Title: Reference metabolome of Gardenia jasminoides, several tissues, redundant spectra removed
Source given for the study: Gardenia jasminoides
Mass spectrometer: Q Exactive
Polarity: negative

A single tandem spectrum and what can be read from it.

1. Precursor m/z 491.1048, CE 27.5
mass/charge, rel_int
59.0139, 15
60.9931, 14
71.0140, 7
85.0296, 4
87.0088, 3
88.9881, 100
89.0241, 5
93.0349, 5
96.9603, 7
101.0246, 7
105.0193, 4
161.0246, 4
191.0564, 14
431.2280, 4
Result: Best ion formula, uncertain: C19H23O15-. Confidence 0.62.
Peak formulas, by exact mass: m/z 59.0139 C2H3O2-; m/z 60.9931 CHO3-; m/z 71.0140 C3H3O2-; m/z 85.0296 C4H5O2-; m/z 88.9881 C2HO4-; m/z 89.0241 C3H5O3-; m/z 93.0349 C6H5O-; m/z 101.0246 C4H5O3-; m/z 105.0193 C3H5O4-; m/z 191.0564 C7H11O6-
